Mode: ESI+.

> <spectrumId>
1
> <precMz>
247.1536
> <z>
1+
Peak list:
229.1437 <100> C12H21O4+ (loss of H2O), 109.1013 <94> C8H13+, 173.1175 <50> C9H17O3+ (loss of C3H6O2), 155.1069 <42> C9H15O2+ (loss of C3H8O3), 67.0546 <38> C5H7+, 57.0340 <15> C3H5O+, 119.0857 <10> C9H11+, 75.0444 <9> C3H7O2+
103.0393 <9> C4H7O3+, 81.0703 <8> C6H9+
-> Tentatively the lipid MG 9:1;O (C12H22O5, [M+H]+). Observed at 378 s.

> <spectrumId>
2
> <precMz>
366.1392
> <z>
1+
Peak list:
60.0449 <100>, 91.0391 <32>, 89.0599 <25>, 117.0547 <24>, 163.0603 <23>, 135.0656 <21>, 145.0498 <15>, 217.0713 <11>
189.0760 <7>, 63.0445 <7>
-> Losses from the precursor: C8H13NO5 to 163.0603. Candidate ion formulas, none certain: C14H24NO10+ (88% of fragment height). Assuming C14H24NO10+: fragments: 217.0713 C9H13O6+, 189.0760 C8H13O5+, 163.0603 C6H11O5+, 145.0498 C6H9O4+, 135.0656 C5H11O4+, 117.0547 C5H9O3+, 91.0391 C3H7O3+, 89.0599 C4H9O2+, 63.0445 C2H7O2+, 60.0449 C2H6NO+. Observed at 333 s.

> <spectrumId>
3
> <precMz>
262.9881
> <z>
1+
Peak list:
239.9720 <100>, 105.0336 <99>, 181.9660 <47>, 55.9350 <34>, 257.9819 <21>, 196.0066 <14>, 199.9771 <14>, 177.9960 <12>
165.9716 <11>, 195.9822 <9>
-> Reads as inorganic or metal-containing ion. Observed at 313 s.

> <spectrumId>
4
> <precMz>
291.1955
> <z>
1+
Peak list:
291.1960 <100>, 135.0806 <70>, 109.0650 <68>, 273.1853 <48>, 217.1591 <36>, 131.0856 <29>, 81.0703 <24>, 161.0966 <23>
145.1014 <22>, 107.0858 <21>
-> Losses from the precursor: H2O to 273.1853. Low-mass fragments fit 145.1014 C11H13+, 135.0806 C9H11O+, 131.0856 C10H11+, 109.0650 C7H9O+, 107.0858 C8H11+, 81.0703 C6H9+. Observed at 321 s.

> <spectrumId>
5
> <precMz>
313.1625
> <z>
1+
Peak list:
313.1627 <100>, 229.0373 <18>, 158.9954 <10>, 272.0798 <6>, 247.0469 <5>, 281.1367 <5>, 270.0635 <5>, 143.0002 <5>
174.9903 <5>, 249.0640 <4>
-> Tentative composition C14H26NaO6+. The call may need more than this one scan. Observed at 356 s.

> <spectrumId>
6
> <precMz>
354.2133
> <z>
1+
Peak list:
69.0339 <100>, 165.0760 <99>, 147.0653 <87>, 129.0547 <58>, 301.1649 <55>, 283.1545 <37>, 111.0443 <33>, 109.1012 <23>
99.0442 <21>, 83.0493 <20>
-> Candidate ion formulas, none certain: C15H32NO8+ (91% of fragment height). Assuming C15H32NO8+: assigned ions: 301.1649 C15H25O6+, 283.1545 C15H23O5+, 165.0760 C6H13O5+, 147.0653 C6H11O4+, 129.0547 C6H9O3+, 111.0443 C6H7O2+, 109.1012 C8H13+, 99.0442 C5H7O2+, 83.0493 C5H7O+, 69.0339 C4H5O+. Observed at 325 s.

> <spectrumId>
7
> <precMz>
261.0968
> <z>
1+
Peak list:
89.0599 <100> C4H9O2+, 117.0548 <62> C5H9O3+, 73.0288 <21> C3H5O2+, 189.0770 <15> C8H13O5+ (loss of C3H4O2), 145.0496 <14> C6H9O4+, 55.0184 <12> C3H3O+, 225.1492 <8>, 161.0954 <7>
133.1014 <6>, 71.0495 <6> C4H7O+
-> Ion C11H17O7+, likely [M+H]+ of C11H16O7; structure open. Observed at 332 s.
Candidates for C11H16O7 [M+H]+, with the chance of each: CC1OC(=O)C(C)OC(=O)C(C)OC(=O)C(C)O1 (in silico) (19%); not listed (81%)

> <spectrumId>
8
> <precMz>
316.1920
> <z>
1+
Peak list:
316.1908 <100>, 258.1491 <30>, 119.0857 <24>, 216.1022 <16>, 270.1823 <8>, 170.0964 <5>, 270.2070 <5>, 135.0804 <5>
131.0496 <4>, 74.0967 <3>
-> Low-mass fragments fit 170.0964 C12H12N+, 135.0804 C9H11O+, 119.0857 C9H11+, 74.0967 C4H12N+. Candidate ion formulas, none certain: C19H26NO3+ (82% of fragment height). Observed at 326 s.

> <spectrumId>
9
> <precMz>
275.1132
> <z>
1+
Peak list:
89.0599 <100> C4H9O2+, 275.1132 <52> C12H19O7+ (precursor), 145.0497 <52> C6H9O4+, 131.0705 <34> C6H11O3+, 59.0497 <26> C3H7O+, 103.0755 <10> C5H11O2+, 133.1014 <9>, 85.0649 <9> C5H9O+
147.1171 <7>, 203.0918 <6> C9H15O5+ (loss of C3H4O2)
-> Ion C12H19O7+, likely [M+H]+ of C12H18O7; structure open. Observed at 316 s.
Candidates for C12H18O7 [M+H]+, with the chance of each: CC1COC(C)C(=O)OC(C)C(=O)OC(C)C(=O)O1 (in silico) (15%); not listed (85%)

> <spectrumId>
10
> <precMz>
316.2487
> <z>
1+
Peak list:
119.0857 <100> C9H11+, 258.1492 <27>, 74.0967 <13>, 216.1024 <12>, 270.2080 <9>, 316.2488 <7> C17H34NO4+ (precursor), 151.1120 <7> C10H15O+, 161.0967 <7> C11H13O+
270.1839 <5>, 177.1278 <5>
-> Tentative composition C17H34NO4+. The call may need more than this one scan. Observed at 328 s.

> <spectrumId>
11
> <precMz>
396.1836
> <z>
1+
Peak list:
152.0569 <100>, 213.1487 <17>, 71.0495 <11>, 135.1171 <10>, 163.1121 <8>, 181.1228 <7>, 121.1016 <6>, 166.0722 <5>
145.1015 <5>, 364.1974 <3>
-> Low-mass fragments fit 166.0722 C6H8N5O+, 163.1121 C11H15O+, 71.0495 C4H7O+. Observed at 341 s.

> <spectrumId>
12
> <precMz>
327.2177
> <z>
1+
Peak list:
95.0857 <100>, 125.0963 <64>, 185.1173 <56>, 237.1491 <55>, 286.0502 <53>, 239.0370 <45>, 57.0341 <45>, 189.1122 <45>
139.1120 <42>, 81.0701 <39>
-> Low-mass fragments fit 139.1120 C9H15O+, 125.0963 C8H13O+, 95.0857 C7H11+, 81.0701 C6H9+, 57.0341 C3H5O+. Candidate ion formulas, none certain: C18H31O5+ (80% of fragment height). Observed at 323 s.

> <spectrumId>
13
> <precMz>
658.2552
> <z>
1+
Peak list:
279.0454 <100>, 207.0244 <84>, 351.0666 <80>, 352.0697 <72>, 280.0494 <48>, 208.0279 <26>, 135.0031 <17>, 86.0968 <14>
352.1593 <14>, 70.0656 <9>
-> Low-mass fragments fit 86.0968 C5H12N+, 70.0656 C4H8N+. Observed at 333 s.

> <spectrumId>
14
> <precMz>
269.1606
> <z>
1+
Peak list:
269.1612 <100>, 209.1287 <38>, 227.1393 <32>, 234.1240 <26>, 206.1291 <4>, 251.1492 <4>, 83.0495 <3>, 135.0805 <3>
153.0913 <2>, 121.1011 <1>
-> Losses from the precursor: H2O to 251.1492, H2O + NH3 to 234.1240. Candidate ion formulas, none certain: C12H21N4O3+ (90% of fragment height). If right, neutral C12H20N4O3, [M+H]+. Assuming C12H21N4O3+: peaks explained: 234.1240 C12H16N3O2+, 227.1393 C11H19N2O3+, 209.1287 C11H17N2O2+, 206.1291 C11H16N3O+, 153.0913 C9H13O2+, 135.0805 C9H11O+, 83.0495 C5H7O+. Observed at 309 s.

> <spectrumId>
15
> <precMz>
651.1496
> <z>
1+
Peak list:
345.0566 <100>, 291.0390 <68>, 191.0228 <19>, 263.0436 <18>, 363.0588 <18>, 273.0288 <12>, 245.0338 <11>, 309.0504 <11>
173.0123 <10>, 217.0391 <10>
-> No confident match or formula. Observed at 333 s.

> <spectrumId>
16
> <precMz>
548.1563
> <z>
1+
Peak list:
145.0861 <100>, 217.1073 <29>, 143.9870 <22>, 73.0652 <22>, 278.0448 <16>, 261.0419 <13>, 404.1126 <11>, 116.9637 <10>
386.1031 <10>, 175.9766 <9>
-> Low-mass fragments fit 145.0861 C7H13O3+, 73.0652 C4H9O+. Observed at 348 s.

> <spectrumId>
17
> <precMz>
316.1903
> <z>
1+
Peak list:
258.1493 <100> C16H20NO2+ (loss of C3H6O), 216.1023 <53> C13H14NO2+, 316.1913 <46> C19H26NO3+ (precursor), 170.0966 <21> C12H12N+, 212.1439 <10> C15H18N+, 131.0492 <4> C9H7O+, 103.0543 <3>, 91.0543 <2>
107.0491 <2>, 121.0649 <2>
-> Tentative composition C19H26NO3+. Observed at 372 s.

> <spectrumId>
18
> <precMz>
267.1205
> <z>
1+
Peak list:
267.1206 <100> C12H20NaO5+ (precursor), 249.1488 <23>, 97.1014 <22> C7H13+, 125.0962 <19> C8H13O+, 79.0545 <18> C6H7+, 231.1377 <14>, 55.0548 <10> C4H7+, 107.0856 <10> C8H11+
81.0701 <9> C6H9+, 95.0492 <9> C6H7O+
-> Tentative composition C12H20NaO5+. The call may need more than this one scan. Observed at 384 s.

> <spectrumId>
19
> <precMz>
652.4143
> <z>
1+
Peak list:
89.0599 <100> C4H9O2+, 133.0861 <58>, 87.0442 <14> C4H7O2+, 177.1123 <13> C8H17O4+, 86.0965 <10>, 70.0652 <6>, 131.0706 <5> C6H11O3+, 72.0813 <5>
431.4432 <5>, 288.0198 <4> C6H10NO12+
-> Likely HO-PEG14-OH, OCCOCCOCCOCCOCCOCCOCCOCCOCCOCCOCCOCCOCCOCCO (C28H58O15, [M+NH4]+). Observed at 328 s.
Candidates for C28H58O15 [M+NH4]+, with the chance of each: HO-PEG14-OH, OCCOCCOCCOCCOCCOCCOCCOCCOCCOCCOCCOCCOCCOCCO (84%); not listed (16%)

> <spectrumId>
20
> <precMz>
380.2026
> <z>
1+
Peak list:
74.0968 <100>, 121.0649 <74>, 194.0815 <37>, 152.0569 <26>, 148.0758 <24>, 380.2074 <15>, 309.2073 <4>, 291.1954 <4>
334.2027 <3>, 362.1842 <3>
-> Low-mass fragments fit 121.0649 C8H9O+, 74.0968 C4H12N+. Candidate ion formulas, none certain: C17H35NO4PS+ (82% of fragment height); C15H30N3O8+ (76% of fragment height). Observed at 330 s.

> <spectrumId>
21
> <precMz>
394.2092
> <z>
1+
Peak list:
152.0569 <100> C5H6N5O+, 394.2097 <31> C18H28N5O5+ (precursor), 193.1225 <19> C12H17O2+, 211.1332 <19> C12H19O3+, 147.1170 <12> C11H15+, 81.0337 <8> C5H5O+, 165.1277 <6> C11H17O+, 119.0858 <6> C9H11+
83.0857 <5> C6H11+, 91.0543 <5> C7H7+
-> Tentative composition C18H28N5O5+. Observed at 360 s.

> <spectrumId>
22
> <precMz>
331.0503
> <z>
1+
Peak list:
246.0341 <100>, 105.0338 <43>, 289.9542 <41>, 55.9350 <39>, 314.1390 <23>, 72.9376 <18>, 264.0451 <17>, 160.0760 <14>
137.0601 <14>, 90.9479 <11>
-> Low-mass fragments fit 137.0601 C8H9O2+. Observed at 311 s.

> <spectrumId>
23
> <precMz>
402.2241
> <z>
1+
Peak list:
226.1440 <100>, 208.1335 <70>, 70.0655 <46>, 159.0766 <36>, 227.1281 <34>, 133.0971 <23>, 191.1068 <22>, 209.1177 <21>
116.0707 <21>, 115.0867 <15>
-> Candidate ion formulas, none certain: C18H32N3O7+ (100% of fragment height). If right, neutral C18H31N3O7, [M+H]+. Assuming C18H32N3O7+: peaks explained: 227.1281 C12H19O4+, 226.1440 C12H20NO3+, 209.1177 C12H17O3+, 208.1335 C12H18NO2+, 191.1068 C12H15O2+, 159.0766 C6H11N2O3+, 116.0707 C5H10NO2+, 115.0867 C5H11N2O+, 70.0655 C4H8N+. Observed at 313 s.

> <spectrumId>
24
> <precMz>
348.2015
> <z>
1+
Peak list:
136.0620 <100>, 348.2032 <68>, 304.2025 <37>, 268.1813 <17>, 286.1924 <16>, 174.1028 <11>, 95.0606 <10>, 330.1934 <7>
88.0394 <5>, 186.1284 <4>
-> Low-mass fragments fit 174.1028 C10H12N3+, 136.0620 C5H6N5+, 95.0606 C5H7N2+. Observed at 322 s.

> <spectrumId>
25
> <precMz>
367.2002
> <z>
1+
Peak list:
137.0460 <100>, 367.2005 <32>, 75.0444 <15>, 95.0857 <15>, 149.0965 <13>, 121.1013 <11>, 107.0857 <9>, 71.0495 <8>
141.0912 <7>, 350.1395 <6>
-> Low-mass fragments fit 149.0965 C10H13O+, 141.0912 C8H13O2+, 137.0460 C5H5N4O+, 107.0857 C8H11+, 95.0857 C7H11+, 75.0444 C3H7O2+, 71.0495 C4H7O+. Candidate ion formulas, none certain: C14H31N4O5S+ (96% of fragment height). Observed at 356 s.

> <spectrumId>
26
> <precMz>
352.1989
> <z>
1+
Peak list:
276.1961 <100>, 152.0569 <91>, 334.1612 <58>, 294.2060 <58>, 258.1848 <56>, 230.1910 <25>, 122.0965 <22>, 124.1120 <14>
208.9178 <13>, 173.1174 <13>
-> Low-mass fragments fit 173.1174 C9H17O3+, 124.1120 C8H14N+, 122.0965 C8H12N+. Observed at 359 s.

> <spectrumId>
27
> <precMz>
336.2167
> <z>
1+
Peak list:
336.2175 <100> C19H30NO4+ (precursor), 318.2069 <32> C19H28NO3+ (loss of H2O), 88.0759 <10> C4H10NO+, 300.1953 <6> C19H26NO2+ (loss of 2 H2O), 136.0618 <2>, 290.2098 <2>, 70.0656 <2> C4H8N+, 290.1745 <1> C17H24NO3+ (loss of C2H6O)
318.1736 <1>, 177.9546 <1>
-> Ion C19H30NO4+, likely [M+H]+ of C19H29NO4; structure open. Observed at 330 s.
Candidates for C19H29NO4 [M+H]+, with the chance of each: Cinnabaramide A, CCCCCCC1C(=O)NC2(C(O)C3C=CCCC3)C(=O)OC12C (28%); not listed (72%)

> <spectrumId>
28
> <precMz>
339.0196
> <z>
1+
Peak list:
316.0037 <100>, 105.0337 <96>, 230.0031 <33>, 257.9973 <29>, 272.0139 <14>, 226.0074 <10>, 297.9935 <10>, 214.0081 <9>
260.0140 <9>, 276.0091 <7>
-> Probably not a sample metabolite as such: iron adduct ion, FeC16H13NO4+. Observed at 312 s.

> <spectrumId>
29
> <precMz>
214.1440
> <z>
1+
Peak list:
197.1174 <100> C11H17O3+ (loss of NH3), 179.1069 <22> C11H15O2+ (loss of H2O + NH3), 151.1119 <21> C10H15O+ (loss of CH5NO2), 135.1170 <13>, 169.1225 <8> C10H17O2+ (loss of CH3NO), 149.9406 <5>, 107.0858 <4> C8H11+, 161.0961 <4> C11H13O+ (loss of 2 H2O + NH3)
133.1012 <4>, 131.9301 <3>
-> Likely Loliolide, CC1(C)CC(O)CC2(C)OC(=O)C=C12 (C11H16O3, [M+NH4]+). Observed at 311 s.
Candidates for C11H16O3 [M+NH4]+, with the chance of each: Loliolide, CC1(C)CC(O)CC2(C)OC(=O)C=C12 (75%); 8-hydroxy-5,5-dimethyl-4-oxatricyclo[5.2.1.02,6]decan-3-one, CC1(C)OC(=O)C2C3CC(O)C(C3)C21 (7%); not listed (18%)

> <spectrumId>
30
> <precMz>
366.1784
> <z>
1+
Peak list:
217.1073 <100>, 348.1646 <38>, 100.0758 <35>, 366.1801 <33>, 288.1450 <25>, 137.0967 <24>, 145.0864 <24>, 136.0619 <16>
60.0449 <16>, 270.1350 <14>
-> Low-mass fragments fit 145.0864 C7H13O3+, 137.0967 C9H13O+, 136.0619 C5H6N5+, 100.0758 C5H10NO+, 60.0449 C2H6NO+. Observed at 350 s.

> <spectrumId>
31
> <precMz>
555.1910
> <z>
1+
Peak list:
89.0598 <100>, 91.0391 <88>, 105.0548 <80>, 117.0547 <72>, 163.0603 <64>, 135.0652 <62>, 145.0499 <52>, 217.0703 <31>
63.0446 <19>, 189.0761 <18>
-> Low-mass fragments fit 163.0603 C6H11O5+, 145.0499 C6H9O4+, 117.0547 C5H9O3+, 105.0548 C4H9O3+, 91.0391 C3H7O3+, 89.0598 C4H9O2+, 63.0446 C2H7O2+. Candidate ion formulas, none certain: C22H35O16+ (84% of fragment height). Observed at 332 s.

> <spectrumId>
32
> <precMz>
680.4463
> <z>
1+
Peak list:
89.0599 <100> C4H9O2+, 133.0860 <56>, 87.0442 <14> C4H7O2+, 177.1124 <11> C8H17O4+, 70.0655 <5>, 131.0706 <3>, 175.0976 <3>, 113.0595 <2>
86.0965 <2>, 542.0258 <2>
-> Ion C30H66NO15+, likely [M+NH4]+ of C30H62O15; structure open. Observed at 327 s.
Candidates for C30H62O15 [M+NH4]+, with the chance of each: CCOCCOCCOCCOCCOCCOCCOCCOCCOCCOCCOCCOCCOCCOCCO (43%); OCCOCCOCCOCCOCCOCCOCCCCOCCOCCOCCOCCOCCOCCOCCO (17%); not listed (40%)

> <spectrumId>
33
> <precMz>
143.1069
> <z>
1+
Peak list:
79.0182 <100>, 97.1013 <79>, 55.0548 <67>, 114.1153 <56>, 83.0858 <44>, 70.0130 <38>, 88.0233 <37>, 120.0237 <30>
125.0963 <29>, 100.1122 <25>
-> Ion C8H15O2+, likely [M+H]+ of C8H14O2; structure open. Some main peaks are unassigned, so the spectrum may be mixed. Observed at 318 s.

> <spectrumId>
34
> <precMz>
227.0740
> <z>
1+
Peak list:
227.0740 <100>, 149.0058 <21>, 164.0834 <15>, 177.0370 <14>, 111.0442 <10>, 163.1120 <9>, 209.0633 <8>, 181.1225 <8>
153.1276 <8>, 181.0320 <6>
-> Losses from the precursor: H2O to 209.0633, C2H6O to 181.0320. Candidate ion formulas, none certain: C11H15O3S+ (85% of fragment height). Assuming C11H15O3S+: fragments: 209.0633 C11H13O2S+, 181.0320 C9H9O2S+, 177.0370 C10H9OS+, 163.1120 C11H15O+, 149.0058 C8H5OS+, 111.0442 C6H7O2+. Observed at 385 s.

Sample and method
Acquired on: Q Exactive
Method: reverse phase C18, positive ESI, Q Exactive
Extract: methanol-water 1:1
Material: Pickles
Dataset: Burger ingredients common human diet
Accession: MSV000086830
